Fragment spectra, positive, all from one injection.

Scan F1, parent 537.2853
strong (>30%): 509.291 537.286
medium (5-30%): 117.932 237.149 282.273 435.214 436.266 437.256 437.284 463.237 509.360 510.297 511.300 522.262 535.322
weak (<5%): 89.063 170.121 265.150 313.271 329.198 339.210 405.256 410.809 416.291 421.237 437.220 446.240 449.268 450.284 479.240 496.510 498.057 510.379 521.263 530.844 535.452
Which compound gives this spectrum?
Ion formula probably C33H37N4O3+. Elutes at 512 s.

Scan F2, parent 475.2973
strong (>30%): 251.046 [C12H12O4P+] 307.108 [C16H20O4P+] 363.171 [C20H28O4P+]
medium (5-30%): 123.050 148.049 152.064 158.935 165.098 185.132 [C14H17+] 189.173 233.033 252.048 254.002 269.055 286.745 299.995 308.118 [C16H21O4P+•] 309.118 325.120 357.161 357.248 359.144 363.035 363.224 363.266 363.322 364.179 [C20H29O4P+•] 366.166 381.089 387.973 389.250 415.318 423.316 425.118 472.335 473.339
Which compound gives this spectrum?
Ion formula probably C28H44O4P+. Class: Organic phosphoric acids and derivatives. Confidence 0.85. Elutes at 520 s.
Chance of each structure for C28H43O4P [M+H]+: CC(C)(C)CC(C)(C)c1ccc(OP(=O)(O)Oc2ccc(C(C)(C)CC(C)(C)C)cc2)cc1 0.29 | bis(4-tert-butylphenyl) 2-ethylhexyl phosphate, CCCCC(CC)COP(=O)(Oc1ccc(C(C)(C)C)cc1)Oc1ccc(C(C)(C)C)cc1 0.12 | bis(2,4-ditert-butylphenyl) hydrogen phosphate, CC(C)(C)c1ccc(OP(=O)(O)Oc2ccc(C(C)(C)C)cc2C(C)(C)C)c(C(C)(C)C)c1 0.07 | 2-hexyldecyl diphenyl phosphate, CCCCCCCCC(CCCCCC)COP(=O)(Oc1ccccc1)Oc1ccccc1 0.07 | bis(4-octylphenyl) hydrogen phosphate, CCCCCCCCc1ccc(OP(=O)(O)Oc2ccc(CCCCCCCC)cc2)cc1 0.06 | something else 0.39

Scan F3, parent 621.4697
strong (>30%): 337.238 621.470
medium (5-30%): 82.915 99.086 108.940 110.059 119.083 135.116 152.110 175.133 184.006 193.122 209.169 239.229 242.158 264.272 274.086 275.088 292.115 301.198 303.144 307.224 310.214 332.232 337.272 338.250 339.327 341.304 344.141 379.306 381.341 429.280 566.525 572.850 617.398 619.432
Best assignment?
Ion formula probably C35H66NaO7+. Elutes at 522 s.

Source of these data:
Organism: Mus musculus
MS platform: maXis
Extract: ethanol-water (9:1)
Genotype: specific pathogen free
Method: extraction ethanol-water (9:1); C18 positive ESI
Health: healthy
Sex: female
Data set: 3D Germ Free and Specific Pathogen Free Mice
Keywords: mouse
